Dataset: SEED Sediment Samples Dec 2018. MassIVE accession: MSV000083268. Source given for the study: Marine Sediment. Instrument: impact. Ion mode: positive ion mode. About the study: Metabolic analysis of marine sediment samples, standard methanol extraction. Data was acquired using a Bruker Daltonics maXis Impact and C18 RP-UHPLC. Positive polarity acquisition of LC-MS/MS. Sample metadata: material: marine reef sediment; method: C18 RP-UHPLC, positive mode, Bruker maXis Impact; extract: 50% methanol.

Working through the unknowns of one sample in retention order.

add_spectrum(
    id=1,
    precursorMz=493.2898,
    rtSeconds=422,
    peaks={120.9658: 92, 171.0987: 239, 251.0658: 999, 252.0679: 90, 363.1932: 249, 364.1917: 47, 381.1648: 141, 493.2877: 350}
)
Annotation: C22H47NaO8P+; most likely C22H47O8P as [M+Na]+. No structure assigned. (p = 0.82).
Peak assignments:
  m/z 171.0987 C7H16NaO3+
  m/z 251.0658 C7H17NaO6P+
  m/z 381.1648 C14H31NaO8P+ loss of C8H16
  m/z 493.2877 C22H47NaO8P+ (precursor)

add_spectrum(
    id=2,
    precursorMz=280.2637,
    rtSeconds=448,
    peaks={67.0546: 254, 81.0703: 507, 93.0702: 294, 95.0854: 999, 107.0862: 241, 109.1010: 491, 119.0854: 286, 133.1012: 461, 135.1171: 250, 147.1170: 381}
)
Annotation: The ion is C18H34NO+. Likely class: Fatty Acyls. (p = 1.00).
Peak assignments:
  m/z 67.0546 C5H7+
  m/z 81.0703 C6H9+ loss of C12H25NO
  m/z 93.0702 C7H9+ loss of C11H25NO
  m/z 95.0854 C7H11+ loss of C11H23NO
  m/z 107.0862 C8H11+ loss of C10H23NO
  m/z 109.1010 C8H13+ loss of C10H21NO
  m/z 119.0854 C9H11+ loss of C9H23NO
  m/z 133.1012 C10H13+ loss of C8H21NO
  m/z 135.1171 C10H15+ loss of C8H19NO
  m/z 147.1170 C11H15+ loss of C7H19NO

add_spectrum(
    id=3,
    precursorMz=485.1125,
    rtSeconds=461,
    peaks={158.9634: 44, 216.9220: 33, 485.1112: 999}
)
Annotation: Best ion formula, uncertain: C23H21F3N2NaO3S+. This ion alone may not settle the call. (p = 0.89).
Peak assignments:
  m/z 158.9634 C2HFN2NaO2S+
  m/z 485.1112 C23H21F3N2NaO3S+ (precursor)

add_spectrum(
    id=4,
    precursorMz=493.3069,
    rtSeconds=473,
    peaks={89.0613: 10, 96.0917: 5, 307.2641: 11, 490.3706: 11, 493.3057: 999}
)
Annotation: Best ion formula, uncertain: C30H41N2O4+.

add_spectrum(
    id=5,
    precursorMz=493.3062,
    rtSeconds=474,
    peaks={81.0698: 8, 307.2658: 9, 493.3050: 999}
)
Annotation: Best ion formula, uncertain: C30H41N2O4+. This scan alone may not settle the call.

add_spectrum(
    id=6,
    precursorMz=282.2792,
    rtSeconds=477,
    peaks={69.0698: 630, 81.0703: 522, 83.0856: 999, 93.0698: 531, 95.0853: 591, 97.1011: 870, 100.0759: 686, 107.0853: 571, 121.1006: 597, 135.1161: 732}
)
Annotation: Tentatively the lipid FA 18:1 amide (C18H35NO, [M+H]+). (p = 0.51).
Peak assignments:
  m/z 69.0698 C5H9+
  m/z 81.0703 C6H9+
  m/z 83.0856 C6H11+ loss of C12H25NO
  m/z 93.0698 C7H9+ loss of C11H27NO
  m/z 95.0853 C7H11+ loss of C11H25NO
  m/z 97.1011 C7H13+ loss of C11H23NO
  m/z 100.0759 C5H10NO+ loss of C13H26
  m/z 107.0853 C8H11+ loss of C10H25NO
  m/z 121.1006 C9H13+ loss of C9H23NO
  m/z 135.1161 C10H15+ loss of C8H21NO

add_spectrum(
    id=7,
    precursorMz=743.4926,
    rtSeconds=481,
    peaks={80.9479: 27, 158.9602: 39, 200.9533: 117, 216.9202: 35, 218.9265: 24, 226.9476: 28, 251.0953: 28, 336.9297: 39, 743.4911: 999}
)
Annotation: The ion is C38H72NaO12+. This ion alone may not settle the call.

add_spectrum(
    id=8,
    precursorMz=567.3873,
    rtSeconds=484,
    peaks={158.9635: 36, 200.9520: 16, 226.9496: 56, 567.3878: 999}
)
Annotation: Best ion formula, uncertain: C30H56NaO8+. This scan alone may not settle the call.

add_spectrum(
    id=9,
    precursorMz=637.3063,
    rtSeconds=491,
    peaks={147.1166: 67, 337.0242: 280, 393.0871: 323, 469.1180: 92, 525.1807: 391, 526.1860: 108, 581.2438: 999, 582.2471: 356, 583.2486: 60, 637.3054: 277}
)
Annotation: Best ion formula, uncertain: C33H51O8P2+. (p = 0.58).
Candidates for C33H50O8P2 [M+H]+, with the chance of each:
  CC(C)(C)c1ccc(OP2(=O)OCC3(CO2)COP(=O)(Oc2ccc(C(C)(C)C)cc2C(C)(C)C)OC3)c(C(C)(C)C)c1 47%
  not listed 53%
Peak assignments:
  m/z 147.1166 C11H15+
  m/z 337.0242 C11H15O8P2+
  m/z 393.0871 C15H23O8P2+
  m/z 469.1180 C21H27O8P2+ loss of C12H24
  m/z 525.1807 C25H35O8P2+ loss of C8H16
  m/z 581.2438 C29H43O8P2+ loss of C4H8
  m/z 637.3054 C33H51O8P2+ (precursor)

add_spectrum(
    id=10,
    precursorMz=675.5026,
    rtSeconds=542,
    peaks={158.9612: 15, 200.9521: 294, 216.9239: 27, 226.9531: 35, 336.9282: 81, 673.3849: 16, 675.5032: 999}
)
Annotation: Reads as inorganic or metal-containing ion. (p = 0.80)

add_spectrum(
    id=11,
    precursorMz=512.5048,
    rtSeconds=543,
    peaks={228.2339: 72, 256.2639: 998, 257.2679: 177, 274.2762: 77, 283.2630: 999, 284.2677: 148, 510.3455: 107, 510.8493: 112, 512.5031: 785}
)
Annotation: The ion is C32H66NO3+. This scan alone may not settle the call. (p = 0.94).
Peak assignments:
  m/z 256.2639 C16H34NO+
  m/z 283.2630 C18H35O2+
  m/z 512.5031 C32H66NO3+ (precursor)

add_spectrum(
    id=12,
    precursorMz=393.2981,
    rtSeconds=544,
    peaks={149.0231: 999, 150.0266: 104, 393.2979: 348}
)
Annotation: The ion is C22H42NaO4+. This scan alone may not settle the call.

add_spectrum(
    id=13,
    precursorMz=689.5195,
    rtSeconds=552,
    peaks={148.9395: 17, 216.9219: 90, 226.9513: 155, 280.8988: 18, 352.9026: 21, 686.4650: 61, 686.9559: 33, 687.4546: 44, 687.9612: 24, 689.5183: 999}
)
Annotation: Reads as inorganic or metal-containing ion. (p = 0.80)

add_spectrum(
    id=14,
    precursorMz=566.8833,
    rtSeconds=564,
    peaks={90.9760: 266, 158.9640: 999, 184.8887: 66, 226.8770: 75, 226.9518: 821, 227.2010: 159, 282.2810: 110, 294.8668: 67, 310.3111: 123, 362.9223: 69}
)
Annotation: Reads as inorganic or metal-containing ion. (p = 0.80)

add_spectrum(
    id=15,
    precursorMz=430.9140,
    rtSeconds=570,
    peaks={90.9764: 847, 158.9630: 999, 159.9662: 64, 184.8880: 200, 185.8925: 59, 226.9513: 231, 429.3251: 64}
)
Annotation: Likely salt cluster ion: C6H6O12Na7+. (p = 0.84)

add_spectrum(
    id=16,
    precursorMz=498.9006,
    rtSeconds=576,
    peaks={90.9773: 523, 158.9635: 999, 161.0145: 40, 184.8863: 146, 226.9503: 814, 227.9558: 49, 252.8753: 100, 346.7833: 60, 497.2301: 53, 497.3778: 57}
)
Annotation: Likely salt cluster ion: C7H3O10F6Na6+. (p = 0.96)

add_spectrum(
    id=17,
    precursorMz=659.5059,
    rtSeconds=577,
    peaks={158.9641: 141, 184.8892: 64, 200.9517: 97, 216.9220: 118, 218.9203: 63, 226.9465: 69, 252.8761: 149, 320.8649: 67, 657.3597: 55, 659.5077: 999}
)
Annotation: Reads as inorganic or metal-containing ion. (p = 0.80)

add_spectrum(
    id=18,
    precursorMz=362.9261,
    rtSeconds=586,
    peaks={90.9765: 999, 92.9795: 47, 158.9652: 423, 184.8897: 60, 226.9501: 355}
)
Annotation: Reads as inorganic or metal-containing ion. (p = 0.80)

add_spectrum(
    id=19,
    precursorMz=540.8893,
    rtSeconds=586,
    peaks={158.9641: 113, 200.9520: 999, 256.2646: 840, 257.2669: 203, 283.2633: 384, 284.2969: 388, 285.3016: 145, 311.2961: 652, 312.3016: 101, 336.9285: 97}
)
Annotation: Reads as inorganic or metal-containing ion. (p = 0.80)

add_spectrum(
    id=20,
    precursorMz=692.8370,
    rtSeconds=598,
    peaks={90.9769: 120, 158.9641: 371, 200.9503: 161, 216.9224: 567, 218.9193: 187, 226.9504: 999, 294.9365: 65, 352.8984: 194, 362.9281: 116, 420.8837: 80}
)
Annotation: Reads as inorganic or metal-containing ion. (p = 0.80)

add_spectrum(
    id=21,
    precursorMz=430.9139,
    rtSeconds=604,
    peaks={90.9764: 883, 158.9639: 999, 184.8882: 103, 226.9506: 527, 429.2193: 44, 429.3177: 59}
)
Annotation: Likely salt cluster ion: C6H6O12Na7+. (p = 0.84)

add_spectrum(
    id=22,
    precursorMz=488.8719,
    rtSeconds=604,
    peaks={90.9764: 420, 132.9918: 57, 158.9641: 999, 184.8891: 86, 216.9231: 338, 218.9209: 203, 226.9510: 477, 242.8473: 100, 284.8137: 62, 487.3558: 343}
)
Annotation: Reads as inorganic or metal-containing ion. (p = 0.80)

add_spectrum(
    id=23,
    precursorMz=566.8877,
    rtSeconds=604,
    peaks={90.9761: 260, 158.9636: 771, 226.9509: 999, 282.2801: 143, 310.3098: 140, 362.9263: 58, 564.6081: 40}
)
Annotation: Likely salt cluster ion: C8O8F12Na5+. (p = 0.82)

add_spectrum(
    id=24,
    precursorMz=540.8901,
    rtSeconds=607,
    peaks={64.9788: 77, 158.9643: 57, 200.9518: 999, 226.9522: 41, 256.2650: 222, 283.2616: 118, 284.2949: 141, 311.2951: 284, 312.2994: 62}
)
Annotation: Reads as inorganic or metal-containing ion. (p = 0.80)

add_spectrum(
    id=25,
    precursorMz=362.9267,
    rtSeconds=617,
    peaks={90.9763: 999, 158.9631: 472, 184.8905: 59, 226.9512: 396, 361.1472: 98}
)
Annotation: Reads as inorganic or metal-containing ion. (p = 0.80)

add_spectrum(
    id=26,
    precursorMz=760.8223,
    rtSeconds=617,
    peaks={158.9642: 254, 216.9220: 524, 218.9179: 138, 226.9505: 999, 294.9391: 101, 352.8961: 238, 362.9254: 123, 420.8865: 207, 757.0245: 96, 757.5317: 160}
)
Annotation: Likely salt cluster ion: C10H10O20ClNa12+. (p = 0.61)

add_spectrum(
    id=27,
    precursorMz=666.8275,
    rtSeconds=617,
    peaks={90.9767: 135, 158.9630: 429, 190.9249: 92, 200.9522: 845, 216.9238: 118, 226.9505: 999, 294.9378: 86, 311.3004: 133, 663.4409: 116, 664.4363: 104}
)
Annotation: Reads as inorganic or metal-containing ion. (p = 0.80)

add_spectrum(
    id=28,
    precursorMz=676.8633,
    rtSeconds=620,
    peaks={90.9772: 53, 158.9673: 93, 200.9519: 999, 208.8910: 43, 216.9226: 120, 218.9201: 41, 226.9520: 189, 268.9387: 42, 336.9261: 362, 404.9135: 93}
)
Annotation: Reads as inorganic or metal-containing ion. (p = 0.80)

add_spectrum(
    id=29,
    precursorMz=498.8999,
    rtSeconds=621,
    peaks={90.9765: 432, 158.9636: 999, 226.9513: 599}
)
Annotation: Likely salt cluster ion: C7H3O10F6Na6+. (p = 0.96)

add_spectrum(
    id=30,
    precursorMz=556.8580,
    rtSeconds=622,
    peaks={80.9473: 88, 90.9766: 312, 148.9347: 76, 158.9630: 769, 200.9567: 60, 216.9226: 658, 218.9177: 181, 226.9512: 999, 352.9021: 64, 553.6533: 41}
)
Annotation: Reads as inorganic or metal-containing ion. (p = 0.80)

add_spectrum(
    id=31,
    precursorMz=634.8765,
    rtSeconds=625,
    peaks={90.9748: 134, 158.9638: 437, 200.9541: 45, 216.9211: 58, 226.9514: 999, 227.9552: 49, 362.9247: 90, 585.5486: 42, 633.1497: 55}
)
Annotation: Reads as inorganic or metal-containing ion. (p = 0.80)

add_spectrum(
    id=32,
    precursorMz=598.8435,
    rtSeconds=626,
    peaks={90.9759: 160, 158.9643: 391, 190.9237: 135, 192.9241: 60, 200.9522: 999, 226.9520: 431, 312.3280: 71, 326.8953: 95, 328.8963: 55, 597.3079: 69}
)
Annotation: Reads as inorganic or metal-containing ion. (p = 0.80)

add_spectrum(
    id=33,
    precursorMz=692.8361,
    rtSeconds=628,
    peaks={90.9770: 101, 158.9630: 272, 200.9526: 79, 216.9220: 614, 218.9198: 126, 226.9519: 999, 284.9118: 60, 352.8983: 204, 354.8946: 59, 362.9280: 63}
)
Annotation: Reads as inorganic or metal-containing ion. (p = 0.80)

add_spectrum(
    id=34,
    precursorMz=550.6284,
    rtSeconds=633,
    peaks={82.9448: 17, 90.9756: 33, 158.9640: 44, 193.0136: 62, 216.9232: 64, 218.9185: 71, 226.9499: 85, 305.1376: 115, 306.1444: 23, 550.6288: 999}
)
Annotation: Reads as inorganic or metal-containing ion. (p = 0.80)
